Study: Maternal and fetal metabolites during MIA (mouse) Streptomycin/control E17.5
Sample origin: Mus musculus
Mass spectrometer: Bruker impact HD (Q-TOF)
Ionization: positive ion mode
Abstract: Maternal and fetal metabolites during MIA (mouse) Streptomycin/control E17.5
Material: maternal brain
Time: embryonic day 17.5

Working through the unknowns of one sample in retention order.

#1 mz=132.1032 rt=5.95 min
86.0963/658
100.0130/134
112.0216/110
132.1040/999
Likely formula C6H13NO2 ([M+H]+, ion C6H14NO2+). Likely class: Carboxylic acids and derivatives.
Possible structures for C6H13NO2 [M+H]+ (probability): 24% Leucine, CC(C)CC(N)C(=O)O; 4% Isoleucine, CCC(C)C(N)C(=O)O; 72% something else
Peak formulas, by exact mass: 132.1040: C6H14NO2+ precursor; 86.0963: C5H12N+

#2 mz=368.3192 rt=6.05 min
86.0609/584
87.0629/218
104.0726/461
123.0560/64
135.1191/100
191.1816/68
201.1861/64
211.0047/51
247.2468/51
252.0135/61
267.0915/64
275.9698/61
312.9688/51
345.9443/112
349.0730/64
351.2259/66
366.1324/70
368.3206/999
Tentatively the lipid FA 18:1 amide of gamma-aminobutyric acid (C22H41NO3, [M+H]+).
Peak formulas, by exact mass: 368.3206: C22H42NO3+ precursor; 201.1861: C12H25O2+; 191.1816: C14H23+; 135.1191: C10H15+; 104.0726: C4H10NO2+; 86.0609: C4H8NO+

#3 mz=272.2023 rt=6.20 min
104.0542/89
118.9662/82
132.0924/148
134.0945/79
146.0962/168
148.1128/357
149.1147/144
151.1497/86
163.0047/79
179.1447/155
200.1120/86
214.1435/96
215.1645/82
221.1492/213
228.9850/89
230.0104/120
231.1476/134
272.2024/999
Best ion formula, uncertain: C18H26NO+.

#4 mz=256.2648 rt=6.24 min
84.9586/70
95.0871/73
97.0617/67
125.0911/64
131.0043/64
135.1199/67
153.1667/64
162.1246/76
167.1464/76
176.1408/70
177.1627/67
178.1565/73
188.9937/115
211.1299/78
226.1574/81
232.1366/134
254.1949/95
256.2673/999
Best ion formula, uncertain: C16H34NO+. A better scan would help confirm this.

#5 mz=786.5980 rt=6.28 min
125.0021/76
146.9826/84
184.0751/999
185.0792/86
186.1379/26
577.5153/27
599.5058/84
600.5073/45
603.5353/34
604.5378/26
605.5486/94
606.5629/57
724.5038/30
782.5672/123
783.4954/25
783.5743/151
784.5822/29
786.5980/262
Best ion formula, uncertain: C44H85NO8P+. Likely class: Glycerophospholipids.
Peak formulas, by exact mass: 786.5980: C44H85NO8P+ precursor; 184.0751: C5H15NO4P+; 125.0021: C2H6O4P+

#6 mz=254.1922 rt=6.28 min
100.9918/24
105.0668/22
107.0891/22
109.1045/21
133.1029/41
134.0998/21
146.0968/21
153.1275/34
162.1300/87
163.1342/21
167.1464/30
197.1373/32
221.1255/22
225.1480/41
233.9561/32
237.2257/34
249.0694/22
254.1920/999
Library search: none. Formula: undetermined. Low-mass fragments fit 162.1300 C11H16N+, 133.1029 C10H13+.

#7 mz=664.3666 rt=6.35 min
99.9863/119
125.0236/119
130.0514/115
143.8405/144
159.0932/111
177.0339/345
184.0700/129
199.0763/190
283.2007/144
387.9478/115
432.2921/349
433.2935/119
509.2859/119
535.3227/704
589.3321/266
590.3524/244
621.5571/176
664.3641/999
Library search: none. Formula: undetermined. Precursor loses C5H7NO3 to 535.3227. Low-mass fragments fit 130.0514 C5H8NO3+.

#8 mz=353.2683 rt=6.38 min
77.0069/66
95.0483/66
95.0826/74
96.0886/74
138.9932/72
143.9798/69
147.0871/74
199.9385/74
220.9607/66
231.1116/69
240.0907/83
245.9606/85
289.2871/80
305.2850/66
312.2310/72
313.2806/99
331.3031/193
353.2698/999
Best ion formula, uncertain: C19H38NaO4+. Another ion of the same compound would help confirm this.

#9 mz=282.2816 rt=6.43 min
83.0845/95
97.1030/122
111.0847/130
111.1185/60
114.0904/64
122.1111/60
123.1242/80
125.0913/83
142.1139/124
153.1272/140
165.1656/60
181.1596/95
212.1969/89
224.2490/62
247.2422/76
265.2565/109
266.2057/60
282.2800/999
Composition C18H36NO+; not identified further. A better scan would help confirm this.

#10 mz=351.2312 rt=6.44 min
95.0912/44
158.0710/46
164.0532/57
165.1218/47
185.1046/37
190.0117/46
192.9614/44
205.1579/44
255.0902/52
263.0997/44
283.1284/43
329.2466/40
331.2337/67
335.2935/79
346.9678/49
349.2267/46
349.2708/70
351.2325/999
Best ion formula, uncertain: C22H32NaO2+. Another ion of the same compound would help confirm this.

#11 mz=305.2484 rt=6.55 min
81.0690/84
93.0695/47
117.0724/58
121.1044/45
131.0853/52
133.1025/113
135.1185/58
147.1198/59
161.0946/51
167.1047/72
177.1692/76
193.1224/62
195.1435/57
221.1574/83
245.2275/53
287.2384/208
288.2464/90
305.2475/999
Composition C20H33O2+; not identified further.

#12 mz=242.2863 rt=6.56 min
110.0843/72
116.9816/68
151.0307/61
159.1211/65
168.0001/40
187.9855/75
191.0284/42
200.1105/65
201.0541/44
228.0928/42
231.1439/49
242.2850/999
Best ion formula, uncertain: C16H36N+. A better scan would help confirm this.

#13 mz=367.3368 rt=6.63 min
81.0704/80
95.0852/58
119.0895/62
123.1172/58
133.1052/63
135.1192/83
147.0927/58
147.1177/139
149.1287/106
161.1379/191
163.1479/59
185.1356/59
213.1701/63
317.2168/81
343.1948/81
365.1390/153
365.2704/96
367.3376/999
Best ion formula, uncertain: C27H43+.

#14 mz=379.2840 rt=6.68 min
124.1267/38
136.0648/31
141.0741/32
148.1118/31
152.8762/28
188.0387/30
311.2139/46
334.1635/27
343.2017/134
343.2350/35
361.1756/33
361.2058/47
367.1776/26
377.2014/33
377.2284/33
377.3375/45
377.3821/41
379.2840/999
Composition C21H40NaO4+; not identified further. Another ion of the same compound would help confirm this.

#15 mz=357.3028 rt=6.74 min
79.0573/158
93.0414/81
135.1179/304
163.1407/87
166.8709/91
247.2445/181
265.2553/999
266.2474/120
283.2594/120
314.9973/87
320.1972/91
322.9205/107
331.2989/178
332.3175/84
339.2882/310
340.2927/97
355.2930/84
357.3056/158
Tentatively the lipid MG 18:1 (C21H40O4, [M+H]+).
Peak formulas, by exact mass: 357.3056: C21H41O4+ precursor; 265.2553: C18H33O+; 247.2445: C18H31+; 135.1179: C10H15+

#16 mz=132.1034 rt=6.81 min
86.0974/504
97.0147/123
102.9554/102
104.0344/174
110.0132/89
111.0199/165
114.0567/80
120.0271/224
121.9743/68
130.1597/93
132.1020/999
Composition C6H14NO2+; not identified further. A better scan would help confirm this.

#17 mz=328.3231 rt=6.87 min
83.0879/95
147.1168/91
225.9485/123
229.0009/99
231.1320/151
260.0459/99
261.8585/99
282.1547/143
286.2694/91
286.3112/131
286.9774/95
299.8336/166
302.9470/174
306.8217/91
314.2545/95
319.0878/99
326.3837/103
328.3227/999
Best ion formula, uncertain: C20H42NO2+.

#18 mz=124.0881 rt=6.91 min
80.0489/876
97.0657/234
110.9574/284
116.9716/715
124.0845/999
Composition C6H10N3+; not identified further. A better scan would help confirm this.

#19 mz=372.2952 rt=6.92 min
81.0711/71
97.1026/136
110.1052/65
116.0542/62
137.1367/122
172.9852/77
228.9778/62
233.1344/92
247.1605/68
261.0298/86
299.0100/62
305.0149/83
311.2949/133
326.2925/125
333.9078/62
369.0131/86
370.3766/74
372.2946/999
Best ion formula, uncertain: C21H42NO2S+. This spectrum alone may not be enough to confirm it.

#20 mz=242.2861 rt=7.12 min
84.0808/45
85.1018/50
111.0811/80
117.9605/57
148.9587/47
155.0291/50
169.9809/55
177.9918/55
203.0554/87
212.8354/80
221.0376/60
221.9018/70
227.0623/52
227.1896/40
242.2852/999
Best ion formula, uncertain: C16H36N+. A better scan would help confirm this.

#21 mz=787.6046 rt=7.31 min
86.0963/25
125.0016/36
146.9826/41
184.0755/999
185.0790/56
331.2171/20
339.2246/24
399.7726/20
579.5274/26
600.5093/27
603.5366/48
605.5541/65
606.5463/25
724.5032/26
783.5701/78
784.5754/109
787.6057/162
Composition C44H85NO8P+; not identified further. Likely class: Glycerophospholipids. The selected precursor is its M+1 isotope peak.

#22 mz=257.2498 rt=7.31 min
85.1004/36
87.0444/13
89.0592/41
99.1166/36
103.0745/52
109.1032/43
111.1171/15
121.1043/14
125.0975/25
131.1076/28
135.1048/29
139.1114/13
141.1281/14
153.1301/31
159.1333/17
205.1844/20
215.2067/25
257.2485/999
Best ion formula, uncertain: C16H33O2+.

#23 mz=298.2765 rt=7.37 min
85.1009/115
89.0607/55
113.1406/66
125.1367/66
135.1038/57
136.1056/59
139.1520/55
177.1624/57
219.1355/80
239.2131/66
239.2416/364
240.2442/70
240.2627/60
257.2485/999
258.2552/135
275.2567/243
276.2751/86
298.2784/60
Best ion formula, uncertain: C18H36NO2+.
Peak formulas, by exact mass: 298.2784: C18H36NO2+ precursor; 257.2485: C16H33O2+; 85.1009: C6H13+

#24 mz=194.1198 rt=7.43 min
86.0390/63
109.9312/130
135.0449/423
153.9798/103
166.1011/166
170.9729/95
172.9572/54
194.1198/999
Best ion formula, uncertain: C11H16NO2+. A better scan would help confirm this.
Peak formulas, by exact mass: 194.1198: C11H16NO2+ precursor; 135.0449: C8H7O2+

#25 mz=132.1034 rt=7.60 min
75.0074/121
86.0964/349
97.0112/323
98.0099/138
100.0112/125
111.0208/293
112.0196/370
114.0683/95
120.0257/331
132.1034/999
Composition C6H14NO2+; not identified further. Some main peaks are unassigned, so the spectrum may be mixed.
